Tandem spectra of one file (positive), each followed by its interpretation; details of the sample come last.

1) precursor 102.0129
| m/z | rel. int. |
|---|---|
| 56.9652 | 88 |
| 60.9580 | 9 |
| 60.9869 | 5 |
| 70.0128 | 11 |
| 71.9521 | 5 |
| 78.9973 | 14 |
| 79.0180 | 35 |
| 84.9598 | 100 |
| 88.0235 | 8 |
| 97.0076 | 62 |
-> Reads as inorganic or metal-containing ion. Estimated probability 0.80. Eluted at 2.1 min.

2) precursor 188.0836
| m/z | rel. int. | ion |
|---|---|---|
| 83.0493 | 9 | C5H7O+ |
| 90.9493 | 6 |  |
| 132.0211 | 20 | C5H7ClNO+ (loss of C4H8) |
| 160.9229 | 8 |  |
| 178.9334 | 11 |  |
| 188.0835 | 100 | C9H15ClNO+ precursor |
-> Tentative composition C9H15ClNO+. Estimated probability 0.62. Eluted at 2.5 min.

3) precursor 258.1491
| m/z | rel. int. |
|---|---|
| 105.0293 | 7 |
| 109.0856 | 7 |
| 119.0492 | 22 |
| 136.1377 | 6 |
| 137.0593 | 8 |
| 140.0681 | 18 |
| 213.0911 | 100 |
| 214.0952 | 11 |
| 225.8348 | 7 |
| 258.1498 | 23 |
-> Tentative formulas, best first: C16H20NO2+ 0.81. If right, neutral C16H19NO2, [M+H]+. Assuming C16H20NO2+: fragment formulas: 213.0911 C14H13O2+, 137.0593 C8H9O2+, 119.0492 C8H7O+. Mass differences fit C2H7N to 213.0911. Eluted at 2.8 min.

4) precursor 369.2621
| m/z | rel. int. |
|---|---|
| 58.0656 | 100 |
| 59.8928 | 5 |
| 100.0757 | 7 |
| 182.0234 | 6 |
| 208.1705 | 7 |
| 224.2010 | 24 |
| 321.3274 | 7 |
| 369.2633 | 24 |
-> By mass alone: 100.0757 C5H10NO+, 58.0656 C3H8N+. Eluted at 3.2 min.

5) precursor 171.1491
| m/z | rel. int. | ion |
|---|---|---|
| 55.0547 | 6 | C4H7+ |
| 72.0446 | 61 | C3H6NO+ (loss of C6H13N) |
| 83.0856 | 18 | C6H11+ (loss of C3H8N2O) |
| 88.9525 | 3 |  |
| 89.0710 | 90 | C3H9N2O+ (loss of C6H10) |
| 107.9503 | 4 |  |
| 125.9612 | 3 |  |
| 130.9662 | 7 |  |
| 148.9770 | 13 |  |
| 171.1491 | 100 | C9H19N2O+ precursor |
-> Ion C9H19N2O+, likely [M+H]+ of C9H18N2O; structure open. Estimated probability 0.89. Eluted at 3.2 min.
Candidates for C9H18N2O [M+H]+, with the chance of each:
  0.28 3-Cyclohexyl-1,1-dimethylurea, CN(C)C(=O)NC1CCCCC1
  0.72 other

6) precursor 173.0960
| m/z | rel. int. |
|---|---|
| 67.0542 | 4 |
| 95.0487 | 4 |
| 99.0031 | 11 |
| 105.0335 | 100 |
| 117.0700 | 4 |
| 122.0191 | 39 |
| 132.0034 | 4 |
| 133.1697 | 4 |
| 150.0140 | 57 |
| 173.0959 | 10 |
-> The ion is C12H13O+. Eluted at 3.8 min.

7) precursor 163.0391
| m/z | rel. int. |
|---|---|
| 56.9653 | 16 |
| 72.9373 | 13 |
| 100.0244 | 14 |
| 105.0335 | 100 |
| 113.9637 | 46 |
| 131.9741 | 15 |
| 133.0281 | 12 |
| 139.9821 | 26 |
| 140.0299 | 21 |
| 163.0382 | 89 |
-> Tentative composition C9H7O3+. Eluted at 4.2 min.

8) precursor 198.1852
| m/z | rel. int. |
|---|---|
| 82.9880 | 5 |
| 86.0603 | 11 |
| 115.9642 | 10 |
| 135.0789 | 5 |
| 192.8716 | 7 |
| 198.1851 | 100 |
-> Ion C12H24NO+, likely [M+H]+ of C12H23NO; structure open. Eluted at 5.5 min.

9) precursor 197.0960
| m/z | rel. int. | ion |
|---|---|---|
| 72.9376 | 6 |  |
| 105.0334 | 100 | C7H5O+ (loss of C7H8) |
| 113.9636 | 17 |  |
| 115.9642 | 4 |  |
| 119.0489 | 37 | C8H7O+ (loss of C6H6) |
| 131.9741 | 8 |  |
| 133.9749 | 3 |  |
| 164.0873 | 3 |  |
| 189.9661 | 4 |  |
| 197.0957 | 25 | C14H13O+ precursor |
-> Ion C14H13O+, likely [M+H]+ of C14H12O; structure open. This scan alone may not settle the call. Estimated probability 0.92. Eluted at 5.7 min.
Candidates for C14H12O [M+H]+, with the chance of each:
  0.45 4-Methylbenzophenone, Cc1ccc(C(=O)c2ccccc2)cc1
  0.04 (3-methylphenyl)-phenylmethanone, Cc1cccc(C(=O)c2ccccc2)c1
  0.03 (6-methylidenecyclohexa-2,4-dien-1-ylidene)-phenylmethanol, C=c1ccccc1=C(O)c1ccccc1
  0.48 other

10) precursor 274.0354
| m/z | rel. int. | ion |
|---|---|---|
| 107.0491 | 20 | C7H7O+ |
| 167.9935 | 100 | C7H6NS2+ |
| 168.9969 | 4 |  |
-> Ion C14H12NOS2+, likely [M+H]+ of C14H11NOS2; structure open. Estimated probability 0.86. Eluted at 5.8 min.

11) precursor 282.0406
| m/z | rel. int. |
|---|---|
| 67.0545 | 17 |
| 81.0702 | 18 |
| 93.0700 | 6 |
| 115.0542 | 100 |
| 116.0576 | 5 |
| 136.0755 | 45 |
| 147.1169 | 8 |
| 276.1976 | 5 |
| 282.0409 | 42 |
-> Tentative formulas, best first: C10H13NNaO5S+ 0.20. By mass alone: 81.0702 C6H9+, 67.0545 C5H7+. Eluted at 5.9 min.

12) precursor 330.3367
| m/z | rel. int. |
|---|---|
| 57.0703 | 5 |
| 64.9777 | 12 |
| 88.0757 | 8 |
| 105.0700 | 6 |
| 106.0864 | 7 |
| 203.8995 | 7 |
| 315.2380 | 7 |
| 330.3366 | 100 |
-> Tentative composition C20H44NO2+. Eluted at 6.4 min.

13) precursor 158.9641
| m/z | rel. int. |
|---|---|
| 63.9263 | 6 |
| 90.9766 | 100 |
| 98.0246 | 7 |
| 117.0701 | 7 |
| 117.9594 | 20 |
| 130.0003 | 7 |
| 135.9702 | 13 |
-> Reads as inorganic or metal-containing ion. Estimated probability 0.80. Eluted at 6.6 min.

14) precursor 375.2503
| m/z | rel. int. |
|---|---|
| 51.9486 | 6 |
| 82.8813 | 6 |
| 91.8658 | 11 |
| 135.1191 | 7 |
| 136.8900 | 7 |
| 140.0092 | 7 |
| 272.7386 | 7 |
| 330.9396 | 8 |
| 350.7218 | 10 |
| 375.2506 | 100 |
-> Tentative composition C21H36NaO4+. This ion alone may not settle the call. Eluted at 6.8 min.

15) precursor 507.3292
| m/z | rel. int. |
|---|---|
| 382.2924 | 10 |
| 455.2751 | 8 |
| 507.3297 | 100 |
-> The ion is C27H48NaO7+. This ion alone may not settle the call. Eluted at 6.8 min.

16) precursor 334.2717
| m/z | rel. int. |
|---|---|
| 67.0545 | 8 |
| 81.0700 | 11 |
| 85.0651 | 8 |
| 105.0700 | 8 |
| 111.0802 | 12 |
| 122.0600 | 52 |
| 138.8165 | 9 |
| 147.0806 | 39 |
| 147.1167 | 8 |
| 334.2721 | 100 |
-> By mass alone: 122.0600 C7H8NO+, 111.0802 C7H11O+, 105.0700 C8H9+, 85.0651 C5H9O+, 81.0700 C6H9+, 67.0545 C5H7+. Eluted at 7.0 min.

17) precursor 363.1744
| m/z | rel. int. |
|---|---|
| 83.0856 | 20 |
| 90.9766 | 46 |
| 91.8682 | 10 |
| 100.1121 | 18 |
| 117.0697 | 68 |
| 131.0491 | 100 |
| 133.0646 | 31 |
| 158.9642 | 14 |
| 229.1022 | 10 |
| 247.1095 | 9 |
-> By mass alone: 117.0697 C9H9+, 100.1121 C6H14N+, 83.0856 C6H11+. Eluted at 7.6 min.

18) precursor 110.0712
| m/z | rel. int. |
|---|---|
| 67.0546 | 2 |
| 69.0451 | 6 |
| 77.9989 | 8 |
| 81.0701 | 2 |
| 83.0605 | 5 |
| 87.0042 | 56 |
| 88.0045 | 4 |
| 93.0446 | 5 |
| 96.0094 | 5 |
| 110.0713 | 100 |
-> Ion C5H8N3+, likely [M+H]+ of C5H7N3; structure open. Eluted at 8.8 min.

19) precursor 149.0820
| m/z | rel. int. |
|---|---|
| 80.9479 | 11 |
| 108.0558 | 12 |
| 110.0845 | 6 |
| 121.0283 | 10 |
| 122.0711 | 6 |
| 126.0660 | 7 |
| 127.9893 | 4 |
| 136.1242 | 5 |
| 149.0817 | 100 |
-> Tentative composition C7H9N4+. The call may need more than this one scan. Eluted at 9.0 min.

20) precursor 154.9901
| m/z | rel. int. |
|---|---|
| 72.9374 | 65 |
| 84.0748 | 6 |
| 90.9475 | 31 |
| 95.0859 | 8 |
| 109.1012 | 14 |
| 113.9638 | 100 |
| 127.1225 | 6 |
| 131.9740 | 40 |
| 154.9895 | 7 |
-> Reads as inorganic or metal-containing ion. Estimated probability 0.80. Eluted at 9.0 min.

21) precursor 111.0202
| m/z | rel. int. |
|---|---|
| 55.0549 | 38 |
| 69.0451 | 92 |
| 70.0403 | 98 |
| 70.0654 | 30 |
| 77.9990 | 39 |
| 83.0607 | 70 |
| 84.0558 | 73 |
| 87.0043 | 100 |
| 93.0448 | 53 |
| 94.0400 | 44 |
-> Not annotated. Eluted at 9.4 min.

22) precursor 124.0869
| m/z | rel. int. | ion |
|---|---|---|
| 83.0606 | 5 | C4H7N2+ (loss of C2H3N) |
| 107.0607 | 3 | C6H7N2+ (loss of NH3) |
| 124.0869 | 100 | C6H10N3+ precursor |
-> The ion is C6H10N3+. This scan alone may not settle the call. Estimated probability 0.98. Eluted at 10.2 min.

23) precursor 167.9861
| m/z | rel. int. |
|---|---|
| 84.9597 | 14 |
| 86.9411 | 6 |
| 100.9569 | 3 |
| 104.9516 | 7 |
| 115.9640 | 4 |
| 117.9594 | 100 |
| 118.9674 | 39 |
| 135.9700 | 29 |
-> Reads as inorganic or metal-containing ion. Estimated probability 0.80. Eluted at 11.9 min.

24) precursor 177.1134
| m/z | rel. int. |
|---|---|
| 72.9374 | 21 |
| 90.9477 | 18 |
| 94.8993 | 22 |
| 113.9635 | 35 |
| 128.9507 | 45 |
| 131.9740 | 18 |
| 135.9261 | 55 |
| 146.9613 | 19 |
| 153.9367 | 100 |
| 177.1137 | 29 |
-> Reads as inorganic or metal-containing ion. Estimated probability 0.80. Eluted at 11.9 min.

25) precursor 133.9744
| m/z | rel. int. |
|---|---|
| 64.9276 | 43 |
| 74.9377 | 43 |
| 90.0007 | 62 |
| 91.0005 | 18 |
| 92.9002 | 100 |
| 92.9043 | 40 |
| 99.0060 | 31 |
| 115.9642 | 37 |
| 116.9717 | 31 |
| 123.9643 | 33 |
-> Reads as inorganic or metal-containing ion. Estimated probability 0.80. Eluted at 12.0 min.

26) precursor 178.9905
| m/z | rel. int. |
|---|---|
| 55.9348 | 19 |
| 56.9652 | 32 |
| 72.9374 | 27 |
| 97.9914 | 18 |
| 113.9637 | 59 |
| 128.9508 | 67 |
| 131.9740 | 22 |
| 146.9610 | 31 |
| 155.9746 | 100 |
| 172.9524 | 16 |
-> Reads as inorganic or metal-containing ion. Estimated probability 0.80. Eluted at 12.1 min.

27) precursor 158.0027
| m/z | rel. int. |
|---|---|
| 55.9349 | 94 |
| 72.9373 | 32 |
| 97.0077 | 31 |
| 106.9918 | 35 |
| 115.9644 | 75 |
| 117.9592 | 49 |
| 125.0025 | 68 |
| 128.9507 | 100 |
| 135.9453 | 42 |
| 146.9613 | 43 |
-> Reads as inorganic or metal-containing ion. Estimated probability 0.80. Eluted at 12.2 min.

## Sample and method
Sample origin: Marinobacter
Instrument: Q Exactive
Preparation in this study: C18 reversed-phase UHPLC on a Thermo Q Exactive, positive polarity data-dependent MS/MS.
Study: Bacterial inhibitory zone exp 20190118
